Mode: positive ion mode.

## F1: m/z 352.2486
59.0622 62
74.0959 999 C4H12N+
88.1115 26
144.0922 21
149.0201 27
204.9318 47
223.1009 31
225.1174 33
233.1010 28
236.1188 21
250.9902 35
269.1506 42
274.9322 27
279.0839 43
279.1005 50
292.1225 56
310.1543 35
335.2084 64
335.2641 43
Result: Ion formula C20H34NO4+; adduct and structure open. This scan alone may not settle the call. Elutes at 8 s.

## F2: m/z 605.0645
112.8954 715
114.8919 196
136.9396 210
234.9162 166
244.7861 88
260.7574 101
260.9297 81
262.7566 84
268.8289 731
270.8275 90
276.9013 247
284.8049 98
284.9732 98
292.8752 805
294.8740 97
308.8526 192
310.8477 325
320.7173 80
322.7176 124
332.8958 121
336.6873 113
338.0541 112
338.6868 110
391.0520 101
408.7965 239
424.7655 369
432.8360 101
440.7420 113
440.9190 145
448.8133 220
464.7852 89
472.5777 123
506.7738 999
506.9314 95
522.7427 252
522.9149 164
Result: Reads as inorganic or metal-containing ion. Elutes at 22 s.

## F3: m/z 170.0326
69.0698 19
93.0619 6
152.0224 294 C4H7KN3O+ (H2O lost)
170.0329 999 C4H9KN3O2+ precursor
Result: [M+K]+ of C4H9N3O2, probably Creatine, CN(CC(=O)O)C(=N)N. Likely class: Carboxylic acids and derivatives. This ion alone may not settle the call. Elutes at 23 s.

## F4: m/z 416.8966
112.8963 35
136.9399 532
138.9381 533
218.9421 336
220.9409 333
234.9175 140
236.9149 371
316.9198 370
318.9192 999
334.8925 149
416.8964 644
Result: Reads as inorganic or metal-containing ion. Elutes at 24 s.

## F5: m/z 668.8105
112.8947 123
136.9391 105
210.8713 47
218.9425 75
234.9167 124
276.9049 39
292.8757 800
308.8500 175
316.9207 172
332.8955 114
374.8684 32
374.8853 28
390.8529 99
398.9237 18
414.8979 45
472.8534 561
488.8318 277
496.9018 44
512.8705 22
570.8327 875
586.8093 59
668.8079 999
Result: Reads as inorganic or metal-containing ion. Elutes at 25 s.

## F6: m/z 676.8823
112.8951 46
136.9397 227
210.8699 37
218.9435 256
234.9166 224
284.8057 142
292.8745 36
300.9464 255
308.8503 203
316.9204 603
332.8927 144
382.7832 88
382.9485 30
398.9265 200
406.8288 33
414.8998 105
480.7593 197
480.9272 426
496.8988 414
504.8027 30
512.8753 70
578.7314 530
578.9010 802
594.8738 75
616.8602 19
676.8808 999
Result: Reads as inorganic or metal-containing ion. Elutes at 25 s.

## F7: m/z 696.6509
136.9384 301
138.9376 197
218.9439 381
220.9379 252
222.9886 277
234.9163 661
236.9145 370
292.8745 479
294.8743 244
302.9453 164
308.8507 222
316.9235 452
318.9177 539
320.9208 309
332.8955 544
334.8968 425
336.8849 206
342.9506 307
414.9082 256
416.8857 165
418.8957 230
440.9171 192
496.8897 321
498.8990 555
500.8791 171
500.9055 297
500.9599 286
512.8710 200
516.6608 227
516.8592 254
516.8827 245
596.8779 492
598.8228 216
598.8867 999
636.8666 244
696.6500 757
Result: Reads as inorganic or metal-containing ion. Elutes at 25 s.

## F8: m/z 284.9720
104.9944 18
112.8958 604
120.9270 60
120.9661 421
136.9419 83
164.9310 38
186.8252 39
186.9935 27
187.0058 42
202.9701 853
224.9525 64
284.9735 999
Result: Reads as inorganic or metal-containing ion. Elutes at 26 s.

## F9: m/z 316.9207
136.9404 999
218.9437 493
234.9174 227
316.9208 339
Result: Probably not a sample metabolite as such: salt cluster ion, C4H9O8PNaK2+. Elutes at 26 s.

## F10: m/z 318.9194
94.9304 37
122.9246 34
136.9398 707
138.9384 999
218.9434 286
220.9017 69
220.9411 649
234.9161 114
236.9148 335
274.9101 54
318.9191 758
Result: Reads as inorganic or metal-containing ion. Elutes at 26 s.

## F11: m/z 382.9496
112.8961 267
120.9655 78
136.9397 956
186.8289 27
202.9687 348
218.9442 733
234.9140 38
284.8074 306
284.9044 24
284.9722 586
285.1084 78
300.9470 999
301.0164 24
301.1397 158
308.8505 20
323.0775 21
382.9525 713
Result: Reads as inorganic or metal-containing ion. Elutes at 27 s.

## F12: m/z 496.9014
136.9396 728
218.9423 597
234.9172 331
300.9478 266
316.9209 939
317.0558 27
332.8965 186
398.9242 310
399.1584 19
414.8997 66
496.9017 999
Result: Reads as inorganic or metal-containing ion. Elutes at 27 s.

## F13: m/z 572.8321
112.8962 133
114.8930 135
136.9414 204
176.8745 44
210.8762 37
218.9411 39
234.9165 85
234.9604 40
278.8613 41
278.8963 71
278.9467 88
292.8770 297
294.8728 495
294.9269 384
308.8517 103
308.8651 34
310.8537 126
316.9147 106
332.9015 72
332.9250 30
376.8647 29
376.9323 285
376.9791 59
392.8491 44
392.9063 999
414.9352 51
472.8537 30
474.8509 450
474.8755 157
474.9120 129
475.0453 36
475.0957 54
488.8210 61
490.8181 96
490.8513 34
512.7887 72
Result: Reads as inorganic or metal-containing ion. Elutes at 27 s.

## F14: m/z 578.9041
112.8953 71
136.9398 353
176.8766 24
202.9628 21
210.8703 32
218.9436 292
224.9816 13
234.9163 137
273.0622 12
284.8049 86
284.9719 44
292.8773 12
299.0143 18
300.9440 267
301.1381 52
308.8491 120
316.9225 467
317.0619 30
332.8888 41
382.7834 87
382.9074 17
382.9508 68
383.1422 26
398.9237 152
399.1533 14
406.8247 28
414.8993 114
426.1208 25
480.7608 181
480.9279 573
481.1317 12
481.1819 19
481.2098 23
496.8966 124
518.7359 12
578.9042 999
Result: Reads as inorganic or metal-containing ion. Elutes at 28 s.

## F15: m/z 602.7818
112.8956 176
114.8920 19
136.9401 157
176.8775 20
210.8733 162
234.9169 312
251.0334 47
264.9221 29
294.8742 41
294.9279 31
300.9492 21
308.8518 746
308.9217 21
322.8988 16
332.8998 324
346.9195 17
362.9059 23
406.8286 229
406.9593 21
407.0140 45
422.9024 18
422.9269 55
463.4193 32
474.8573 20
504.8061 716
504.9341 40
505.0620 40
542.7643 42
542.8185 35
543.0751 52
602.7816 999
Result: Reads as inorganic or metal-containing ion. Elutes at 28 s.

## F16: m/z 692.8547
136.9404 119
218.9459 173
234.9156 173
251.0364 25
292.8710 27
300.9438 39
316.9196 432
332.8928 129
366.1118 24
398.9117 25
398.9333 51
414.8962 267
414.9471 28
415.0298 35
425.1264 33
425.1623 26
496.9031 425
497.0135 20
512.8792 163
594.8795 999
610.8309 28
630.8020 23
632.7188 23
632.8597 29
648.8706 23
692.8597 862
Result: Reads as inorganic or metal-containing ion. Elutes at 28 s.

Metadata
Organism: Mus musculus
Sample metadata: treatment: high-fat diet; material: dorsal root ganglia; strain: C57BL/6; time: 24 weeks of age
Title: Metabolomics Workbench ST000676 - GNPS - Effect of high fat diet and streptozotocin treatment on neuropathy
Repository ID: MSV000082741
